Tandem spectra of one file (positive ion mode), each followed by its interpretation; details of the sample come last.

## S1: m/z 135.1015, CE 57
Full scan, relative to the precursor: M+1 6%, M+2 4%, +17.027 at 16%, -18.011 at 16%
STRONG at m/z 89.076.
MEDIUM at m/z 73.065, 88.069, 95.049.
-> C6H15O3+; most likely C6H14O3 as [M+H]+. No structure assigned. Some main peaks are unassigned, so the spectrum may be mixed. Retention time: 9.1 min.

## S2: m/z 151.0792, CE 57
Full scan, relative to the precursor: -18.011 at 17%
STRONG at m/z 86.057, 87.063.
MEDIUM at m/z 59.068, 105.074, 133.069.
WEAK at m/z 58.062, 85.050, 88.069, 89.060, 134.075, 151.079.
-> Mass differences fit H2O to 133.069, CH2O2 to 105.074, CH2O2 + H2O to 87.063. Small ions: 89.060 C4H9O2+. No formula scored well. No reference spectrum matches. Retention time: 9.1 min.

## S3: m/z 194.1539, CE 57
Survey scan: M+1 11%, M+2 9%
STRONG at m/z 194.154 [C12H20NO+ precursor].
WEAK at m/z 55.018 [C3H3O+ (C9H17N lost)], 55.054 [C4H7+ (C8H13NO lost)], 67.054 [C5H7+ (C7H13NO lost)], 69.070 [C5H9+ (C7H11NO lost)], 70.065 [C4H8N+ (C8H12O lost)], 79.054 [C6H7+ (C6H13NO lost)], 81.070 [C6H9+ (C6H11NO lost)], 84.044 [C4H6NO+ (C8H14 lost)], 84.081 [C5H10N+ (C7H10O lost)], 91.054 [C7H7+ (C5H13NO lost)], 93.070 [C7H9+ (C5H11NO lost)], 95.049 [C6H7O+ (C6H13N lost)], 95.086 [C7H11+ (C5H9NO lost)], 98.060 [C5H8NO+ (C7H12 lost)], 110.097 [C7H12N+ (C5H8O lost)], 170.914, 188.924.
-> Composition C12H20NO+; not identified further. Retention time: 9.1 min.

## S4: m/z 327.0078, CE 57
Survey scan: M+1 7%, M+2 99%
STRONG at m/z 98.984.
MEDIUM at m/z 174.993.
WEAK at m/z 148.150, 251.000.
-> Ion formula probably C9H19Cl3O4P+. Likely class: Organic phosphoric acids and derivatives. Retention time: 9.2 min.
Ranked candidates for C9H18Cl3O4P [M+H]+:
  Tris(1-chloro-2-propyl)phosphate, CC(CCl)OP(=O)(OC(C)CCl)OC(C)CCl 0.30
  Tris(2-chloropropyl) phosphate, CC(Cl)COP(=O)(OCC(C)Cl)OCC(C)Cl 0.04
  not listed 0.66

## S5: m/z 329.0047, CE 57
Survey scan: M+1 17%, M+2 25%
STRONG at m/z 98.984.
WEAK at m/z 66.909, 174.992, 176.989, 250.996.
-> Ion formula probably C9H19Cl3O4P+. What was isolated is the M+2 isotope of that ion. Retention time: 9.2 min.

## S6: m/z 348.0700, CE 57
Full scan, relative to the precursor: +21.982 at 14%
STRONG at m/z 136.062 [C5H6N5+].
WEAK at m/z 62.930, 97.028 [C5H5O2+], 137.144, 209.078, 246.846, 348.070 [C10H15N5O7P+ precursor].
-> [M+H]+ of C10H14N5O7P; a weak lead is adenosine 5'-monophosphate, Nc1ncnc2c1ncn2C1OC(COP(=O)(O)O)C(O)C1O or something close to it. Retention time: 9.2 min.
Ranked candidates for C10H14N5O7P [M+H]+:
  adenosine 5'-monophosphate, Nc1ncnc2c1ncn2C1OC(COP(=O)(O)O)C(O)C1O 0.49
  2'-Adenylic acid, Nc1ncnc2c1ncn2C1OC(CO)C(O)C1OP(=O)(O)O 0.06
  not listed 0.45

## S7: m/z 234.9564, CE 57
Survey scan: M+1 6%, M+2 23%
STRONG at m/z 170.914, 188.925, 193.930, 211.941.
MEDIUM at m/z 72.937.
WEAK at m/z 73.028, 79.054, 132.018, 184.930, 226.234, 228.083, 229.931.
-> Reads as inorganic or metal-containing ion. Retention time: 9.2 min.

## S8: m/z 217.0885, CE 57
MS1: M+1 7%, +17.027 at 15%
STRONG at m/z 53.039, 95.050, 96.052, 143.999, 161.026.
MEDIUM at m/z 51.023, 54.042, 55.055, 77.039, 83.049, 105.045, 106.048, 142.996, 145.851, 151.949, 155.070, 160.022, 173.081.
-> Reads as magnesium adduct ion (MgC4H16N3O4Na+). Retention time: 9.2 min.

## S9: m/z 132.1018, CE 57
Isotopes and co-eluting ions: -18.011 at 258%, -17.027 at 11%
STRONG at m/z 86.096 [C5H12N+ (CH2O2 lost)], 90.055 [C3H8NO2+ (C3H6 lost)].
MEDIUM at m/z 84.901, 90.903.
-> C6H14NO2+; most likely C6H13NO2 as [M+H]+. No structure assigned. Likely class: Carboxylic acids and derivatives. Retention time: 9.2 min.
Ranked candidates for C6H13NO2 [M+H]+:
  2-(propan-2-ylamino)propanoic acid, CC(C)NC(C)C(=O)O 0.07
  Isoleucine, CCC(C)C(N)C(=O)O 0.04
  2-[methyl(propan-2-yl)amino]acetic acid, CC(C)N(C)CC(=O)O 0.03
  not listed 0.86

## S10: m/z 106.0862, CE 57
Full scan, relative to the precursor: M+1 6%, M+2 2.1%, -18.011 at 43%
STRONG at m/z 70.065 [C4H8N+ (2 H2O lost)], 88.076 [C4H10NO+ (H2O lost)], 106.086 [C4H12NO2+ precursor].
WEAK at m/z 85.108.
-> C4H12NO2+; most likely C4H11NO2 as [M+H]+. No structure assigned. Retention time: 9.2 min.
Ranked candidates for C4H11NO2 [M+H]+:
  Diethanolamine, OCCNCCO 0.34
  1-[hydroxy(methyl)amino]propan-2-ol, CC(O)CN(C)O 0.14
  1-aminobutane-1,3-diol, CC(O)CC(N)O 0.07
  not listed 0.45

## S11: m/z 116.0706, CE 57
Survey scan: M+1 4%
STRONG at m/z 70.065 [C4H8N+ (CH2O2 lost)], 116.071 [C5H10NO2+ precursor].
MEDIUM at m/z 72.044 [C3H6NO+ (C2H4O lost)].
WEAK at m/z 74.097.
-> C5H10NO2+; most likely C5H9NO2 as [M+H]+. No structure assigned. Likely class: Carboxylic acids and derivatives. Retention time: 9.2 min.
Ranked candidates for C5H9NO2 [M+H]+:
  Proline, O=C(O)C1CCCN1 0.17
  Allylglycine, C=CCC(N)C(=O)O 0.03
  not listed 0.80

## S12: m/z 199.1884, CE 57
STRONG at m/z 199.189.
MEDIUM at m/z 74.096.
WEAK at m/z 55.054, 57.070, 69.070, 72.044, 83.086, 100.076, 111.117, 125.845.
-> Tentatively Azacyclotridecan-2-one, O=C1CCCCCCCCCCCN1 (C12H23NO, [M+H]+). What was isolated is the M+1 isotope of that ion. Retention time: 9.2 min.

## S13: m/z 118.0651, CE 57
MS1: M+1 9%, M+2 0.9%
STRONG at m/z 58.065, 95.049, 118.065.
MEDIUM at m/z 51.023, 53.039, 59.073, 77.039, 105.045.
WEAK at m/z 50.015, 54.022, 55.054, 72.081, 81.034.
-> Composition C8H8N+; not identified further. Retention time: 9.2 min.

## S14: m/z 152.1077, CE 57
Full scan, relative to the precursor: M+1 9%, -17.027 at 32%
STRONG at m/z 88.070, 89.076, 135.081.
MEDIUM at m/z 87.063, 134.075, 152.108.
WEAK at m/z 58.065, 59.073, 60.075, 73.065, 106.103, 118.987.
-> Mass differences fit NH3 to 135.081. Small ions: 73.065 C4H9O+, 58.065 C3H8N+. No formula scored well. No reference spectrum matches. Retention time: 9.2 min.

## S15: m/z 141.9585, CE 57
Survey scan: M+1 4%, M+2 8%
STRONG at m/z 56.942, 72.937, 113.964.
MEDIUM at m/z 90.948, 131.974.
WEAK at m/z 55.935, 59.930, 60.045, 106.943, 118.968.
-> Reads as inorganic or metal-containing ion. Retention time: 9.2 min.

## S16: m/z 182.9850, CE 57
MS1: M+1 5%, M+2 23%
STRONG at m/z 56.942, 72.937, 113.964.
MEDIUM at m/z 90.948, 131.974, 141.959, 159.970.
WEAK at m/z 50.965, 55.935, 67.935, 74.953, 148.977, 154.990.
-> Reads as inorganic or metal-containing ion. Retention time: 9.2 min.

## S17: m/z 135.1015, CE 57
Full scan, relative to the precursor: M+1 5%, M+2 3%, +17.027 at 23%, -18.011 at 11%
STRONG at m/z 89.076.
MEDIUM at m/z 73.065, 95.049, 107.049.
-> C6H15O3+; most likely C6H14O3 as [M+H]+. No structure assigned. Some main peaks are unassigned, so the spectrum may be mixed. Retention time: 9.2 min.

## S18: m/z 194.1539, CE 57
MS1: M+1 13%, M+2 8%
STRONG at m/z 194.154 [C12H20NO+ precursor].
WEAK at m/z 55.054 [C4H7+ (C8H13NO lost)], 56.050 [C3H6N+ (C9H14O lost)], 67.054 [C5H7+ (C7H13NO lost)], 70.065 [C4H8N+ (C8H12O lost)], 72.937, 79.054 [C6H7+ (C6H13NO lost)], 81.070 [C6H9+ (C6H11NO lost)], 84.044 [C4H6NO+ (C8H14 lost)], 84.081 [C5H10N+ (C7H10O lost)], 91.054 [C7H7+ (C5H13NO lost)], 93.070 [C7H9+ (C5H11NO lost)], 95.085 [C7H11+ (C5H9NO lost)], 98.060 [C5H8NO+ (C7H12 lost)], 107.049 [C7H7O+ (C5H13N lost)], 135.044, 170.914, 188.925.
-> Composition C12H20NO+; not identified further. Retention time: 9.2 min.

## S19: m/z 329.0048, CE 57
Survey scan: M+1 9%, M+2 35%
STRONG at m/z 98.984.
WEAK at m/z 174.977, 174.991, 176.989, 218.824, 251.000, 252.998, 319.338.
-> Ion formula probably C9H19Cl3O4P+. What was isolated is the M+2 isotope of that ion. Retention time: 9.2 min.

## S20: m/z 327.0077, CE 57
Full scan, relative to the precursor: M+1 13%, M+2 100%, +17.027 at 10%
STRONG at m/z 98.984.
MEDIUM at m/z 174.992.
WEAK at m/z 87.950, 250.999 [C6H14Cl2O4P+ (C3H5Cl lost)].
-> Ion formula probably C9H19Cl3O4P+. Retention time: 9.2 min.
Ranked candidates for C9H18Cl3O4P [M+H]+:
  Tris(2-chloropropyl) phosphate, CC(Cl)COP(=O)(OCC(C)Cl)OCC(C)Cl 0.39
  Tris(1-chloro-2-propyl)phosphate, CC(CCl)OP(=O)(OC(C)CCl)OC(C)CCl 0.17
  bis(1-chloropropan-2-yl) 2-chloropropyl phosphate, CC(Cl)COP(=O)(OC(C)CCl)OC(C)CCl 0.06
  1-chloropropan-2-yl bis(2-chloropropyl) phosphate, CC(Cl)COP(=O)(OCC(C)Cl)OC(C)CCl 0.04
  Tris(3-chloropropyl) phosphate, O=P(OCCCCl)(OCCCCl)OCCCCl 0.04
  not listed 0.30

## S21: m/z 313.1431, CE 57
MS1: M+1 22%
STRONG at m/z 91.054 [C7H7+].
MEDIUM at m/z 149.023 [C8H5O3+ (C11H16O lost)].
WEAK at m/z 65.039 [C5H5+], 104.864, 265.050.
-> Likely Benzyl butyl phthalate, CCCCOC(=O)c1ccccc1C(=O)OCc1ccccc1 or a close isomer (C19H20O4, [M+H]+). Likely class: Benzene and substituted derivatives. Retention time: 9.2 min.
Ranked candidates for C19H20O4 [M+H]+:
  Benzyl butyl phthalate, CCCCOC(=O)c1ccccc1C(=O)OCc1ccccc1 0.85
  not listed 0.15

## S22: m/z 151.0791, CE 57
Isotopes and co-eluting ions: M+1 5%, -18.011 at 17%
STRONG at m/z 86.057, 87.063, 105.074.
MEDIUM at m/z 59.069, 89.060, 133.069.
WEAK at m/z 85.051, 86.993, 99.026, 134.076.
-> Mass differences fit H2O to 133.069, CH2O2 to 105.074, CH2O2 + H2O to 87.063. Small ions: 89.060 C4H9O2+. No formula scored well. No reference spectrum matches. Retention time: 9.2 min.

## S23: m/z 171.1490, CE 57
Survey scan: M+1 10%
STRONG at m/z 72.044 [C3H6NO+ (C6H13N lost)], 89.071 [C3H9N2O+ (C6H10 lost)], 171.150 [C9H19N2O+ precursor].
MEDIUM at m/z 55.054 [C4H7+ (C5H12N2O lost)], 83.085 [C6H11+ (C3H8N2O lost)].
-> C9H19N2O+; most likely C9H18N2O as [M+H]+. No structure assigned. Retention time: 9.2 min.
Ranked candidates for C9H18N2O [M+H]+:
  3-Cyclohexyl-1,1-dimethylurea, CN(C)C(=O)NC1CCCCC1 0.28
  not listed 0.72

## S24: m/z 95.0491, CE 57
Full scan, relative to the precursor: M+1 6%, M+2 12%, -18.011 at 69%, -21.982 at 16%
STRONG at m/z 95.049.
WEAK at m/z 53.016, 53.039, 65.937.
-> Ion formula probably C6H7O+. Possibly formed in the source. Retention time: 9.2 min.

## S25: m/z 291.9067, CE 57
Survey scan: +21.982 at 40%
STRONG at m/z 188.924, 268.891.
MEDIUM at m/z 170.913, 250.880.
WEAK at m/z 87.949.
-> Reads as inorganic or metal-containing ion. Retention time: 9.2 min.

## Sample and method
MS platform: Thermo Q Exactive HF hybrid Orbitrap
Sample: run type: blank
Study: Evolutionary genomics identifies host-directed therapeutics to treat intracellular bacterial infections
